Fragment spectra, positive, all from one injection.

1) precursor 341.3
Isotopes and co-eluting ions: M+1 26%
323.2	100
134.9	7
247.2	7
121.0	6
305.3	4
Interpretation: Tentative composition C23H33O2+. This spectrum alone may not be enough to confirm it. RT 5161 s. Energy setting: 35.

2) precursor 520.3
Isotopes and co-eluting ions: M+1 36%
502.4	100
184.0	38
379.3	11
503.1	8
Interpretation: Tentative composition C26H51NO7P+. This spectrum alone may not be enough to confirm it. RT 5178 s. Energy setting: 35.

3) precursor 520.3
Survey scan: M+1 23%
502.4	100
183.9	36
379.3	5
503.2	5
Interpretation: Tentative composition C26H51NO7P+. This spectrum alone may not be enough to confirm it. RT 5180 s. Energy setting: 35.

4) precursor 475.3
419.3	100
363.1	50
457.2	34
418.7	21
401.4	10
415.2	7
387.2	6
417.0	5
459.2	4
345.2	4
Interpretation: Tentative composition C28H44O4P+. This spectrum alone may not be enough to confirm it. RT 5181 s. Energy setting: 35.

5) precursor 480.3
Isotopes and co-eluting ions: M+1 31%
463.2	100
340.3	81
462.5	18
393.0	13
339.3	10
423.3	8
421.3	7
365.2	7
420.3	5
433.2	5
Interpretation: Tentative composition C23H47NO7P+. This spectrum alone may not be enough to confirm it. RT 5181 s. Energy setting: 35.

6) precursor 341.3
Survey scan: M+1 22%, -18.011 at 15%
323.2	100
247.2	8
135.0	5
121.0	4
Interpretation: Tentative composition C23H33O2+. This spectrum alone may not be enough to confirm it. RT 5183 s. Energy setting: 35.

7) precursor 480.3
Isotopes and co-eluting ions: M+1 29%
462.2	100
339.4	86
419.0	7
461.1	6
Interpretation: Tentative composition C23H47NO7P+. This spectrum alone may not be enough to confirm it. RT 5196 s. Energy setting: 35.

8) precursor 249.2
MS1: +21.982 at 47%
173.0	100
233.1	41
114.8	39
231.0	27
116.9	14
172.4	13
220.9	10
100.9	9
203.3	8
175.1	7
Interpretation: Tentative composition C13H29O4+. This spectrum alone may not be enough to confirm it. RT 5205 s. Energy setting: 35.

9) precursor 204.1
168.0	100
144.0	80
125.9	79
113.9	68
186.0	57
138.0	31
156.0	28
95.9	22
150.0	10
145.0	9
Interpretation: Tentative composition C8H14NO5+. This spectrum alone may not be enough to confirm it. RT 5208 s. Energy setting: 35.

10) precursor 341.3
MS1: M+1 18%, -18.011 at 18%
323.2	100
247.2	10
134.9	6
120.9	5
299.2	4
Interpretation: Tentative composition C23H33O2+. This spectrum alone may not be enough to confirm it. RT 5211 s. Energy setting: 35.

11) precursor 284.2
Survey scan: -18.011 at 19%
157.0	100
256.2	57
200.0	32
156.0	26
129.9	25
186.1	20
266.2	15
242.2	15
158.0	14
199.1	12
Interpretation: Tentative composition C19H26NO+. This spectrum alone may not be enough to confirm it. RT 5211 s. Energy setting: 35.

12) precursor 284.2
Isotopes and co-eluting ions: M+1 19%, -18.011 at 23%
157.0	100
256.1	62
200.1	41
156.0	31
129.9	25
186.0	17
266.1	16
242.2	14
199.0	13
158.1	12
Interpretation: Tentative composition C19H26NO+. This spectrum alone may not be enough to confirm it. RT 5214 s. Energy setting: 35.

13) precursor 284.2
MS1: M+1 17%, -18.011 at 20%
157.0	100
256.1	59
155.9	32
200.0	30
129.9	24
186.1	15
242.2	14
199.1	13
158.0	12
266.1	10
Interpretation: Tentative composition C19H26NO+. This spectrum alone may not be enough to confirm it. RT 5247 s. Energy setting: 35.

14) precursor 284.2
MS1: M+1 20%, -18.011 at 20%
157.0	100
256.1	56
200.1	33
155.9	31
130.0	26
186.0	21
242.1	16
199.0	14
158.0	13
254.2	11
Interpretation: Tentative composition C19H26NO+. This spectrum alone may not be enough to confirm it. RT 5252 s. Energy setting: 35.

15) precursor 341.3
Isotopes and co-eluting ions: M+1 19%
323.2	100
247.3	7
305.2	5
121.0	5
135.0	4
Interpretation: Tentative composition C23H33O2+. This spectrum alone may not be enough to confirm it. (p = 0.77). RT 5261 s. Energy setting: 35.

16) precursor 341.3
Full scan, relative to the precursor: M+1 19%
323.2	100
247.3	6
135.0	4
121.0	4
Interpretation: Tentative composition C23H33O2+. This spectrum alone may not be enough to confirm it. RT 5266 s. Energy setting: 35.

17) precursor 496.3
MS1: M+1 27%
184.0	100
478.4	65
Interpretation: Tentative composition C24H51NO7P+. This spectrum alone may not be enough to confirm it. RT 5266 s. Energy setting: 35.

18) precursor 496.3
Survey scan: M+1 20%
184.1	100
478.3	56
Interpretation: Tentative composition C24H51NO7P+. This spectrum alone may not be enough to confirm it. (p = 0.84). RT 5270 s. Energy setting: 35.

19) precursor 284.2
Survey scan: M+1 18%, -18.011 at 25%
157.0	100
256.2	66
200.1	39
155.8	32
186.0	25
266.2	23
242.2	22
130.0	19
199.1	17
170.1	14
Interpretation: Tentative composition C19H26NO+. This spectrum alone may not be enough to confirm it. RT 5278 s. Energy setting: 35.

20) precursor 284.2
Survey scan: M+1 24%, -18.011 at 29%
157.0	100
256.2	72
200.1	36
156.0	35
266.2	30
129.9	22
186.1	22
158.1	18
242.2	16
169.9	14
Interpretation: Tentative composition C19H26NO+. This spectrum alone may not be enough to confirm it. RT 5282 s. Energy setting: 35.

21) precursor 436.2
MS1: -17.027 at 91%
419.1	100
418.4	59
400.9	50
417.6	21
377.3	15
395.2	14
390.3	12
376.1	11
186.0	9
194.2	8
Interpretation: Tentative composition C23H34NO7+. This spectrum alone may not be enough to confirm it. RT 5286 s. Energy setting: 35.

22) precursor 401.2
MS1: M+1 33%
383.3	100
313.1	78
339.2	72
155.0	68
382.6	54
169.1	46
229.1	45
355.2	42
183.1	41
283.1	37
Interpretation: Tentative composition C23H29O6+. This spectrum alone may not be enough to confirm it. RT 5291 s. Energy setting: 35.

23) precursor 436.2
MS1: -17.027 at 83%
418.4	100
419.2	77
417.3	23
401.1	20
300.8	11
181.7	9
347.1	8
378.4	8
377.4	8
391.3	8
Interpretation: Tentative composition C23H34NO7+. This spectrum alone may not be enough to confirm it. RT 5294 s. Energy setting: 35.

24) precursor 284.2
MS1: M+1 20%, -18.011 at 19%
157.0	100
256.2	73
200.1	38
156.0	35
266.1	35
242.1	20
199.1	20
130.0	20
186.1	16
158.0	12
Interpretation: Tentative composition C19H26NO+. This spectrum alone may not be enough to confirm it. RT 5307 s. Energy setting: 35.

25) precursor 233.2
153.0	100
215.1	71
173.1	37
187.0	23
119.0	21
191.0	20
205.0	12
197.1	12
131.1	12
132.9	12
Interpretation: Tentative composition C15H21O2+. This spectrum alone may not be enough to confirm it. RT 5311 s. Energy setting: 35.

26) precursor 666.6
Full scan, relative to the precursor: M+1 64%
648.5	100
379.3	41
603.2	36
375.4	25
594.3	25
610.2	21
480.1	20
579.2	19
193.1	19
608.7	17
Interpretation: Tentative composition C41H80NO5+. This spectrum alone may not be enough to confirm it. RT 5313 s. Energy setting: 35.

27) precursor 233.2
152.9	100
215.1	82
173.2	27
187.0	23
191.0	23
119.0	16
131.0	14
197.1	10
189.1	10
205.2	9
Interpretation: Tentative composition C15H21O2+. This spectrum alone may not be enough to confirm it. RT 5315 s. Energy setting: 35.

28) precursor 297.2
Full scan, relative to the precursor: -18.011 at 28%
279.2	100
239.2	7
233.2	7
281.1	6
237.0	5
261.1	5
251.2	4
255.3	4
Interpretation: Tentative composition C18H33O3+. This spectrum alone may not be enough to confirm it. RT 5327 s. Energy setting: 35.

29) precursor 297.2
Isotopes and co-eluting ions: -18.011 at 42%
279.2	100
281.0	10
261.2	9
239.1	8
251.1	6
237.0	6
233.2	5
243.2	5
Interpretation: Tentative composition C18H33O3+. This spectrum alone may not be enough to confirm it. RT 5330 s. Energy setting: 35.

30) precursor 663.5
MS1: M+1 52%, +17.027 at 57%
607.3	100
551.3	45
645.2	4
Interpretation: Tentative composition C42H64O4P+. This spectrum alone may not be enough to confirm it. RT 5336 s. Energy setting: 35.

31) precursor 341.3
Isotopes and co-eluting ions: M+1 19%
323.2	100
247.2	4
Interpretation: Tentative composition C23H33O2+. This spectrum alone may not be enough to confirm it. RT 5351 s. Energy setting: 35.

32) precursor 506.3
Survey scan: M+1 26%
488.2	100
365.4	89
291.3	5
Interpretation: Tentative composition C25H49NO7P+. This spectrum alone may not be enough to confirm it. RT 5363 s. Energy setting: 35.

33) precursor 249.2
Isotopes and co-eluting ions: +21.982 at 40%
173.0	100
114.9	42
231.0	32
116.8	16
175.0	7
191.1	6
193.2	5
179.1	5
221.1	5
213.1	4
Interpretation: Tentative composition C13H29O4+. This spectrum alone may not be enough to confirm it. RT 5364 s. Energy setting: 35.

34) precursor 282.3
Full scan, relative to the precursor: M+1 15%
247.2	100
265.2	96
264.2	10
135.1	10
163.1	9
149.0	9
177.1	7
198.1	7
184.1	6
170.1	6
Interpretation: Tentative composition C18H36NO+. This spectrum alone may not be enough to confirm it. RT 5373 s. Energy setting: 35.

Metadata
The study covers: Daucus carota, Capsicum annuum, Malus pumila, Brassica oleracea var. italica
Mass spectrometer: LTQ-FT (Thermo Fisher Scientific)
Run details: tissue: root; isolate: KDRI2022_SE62_KP004; organism: Daucus carota
Study: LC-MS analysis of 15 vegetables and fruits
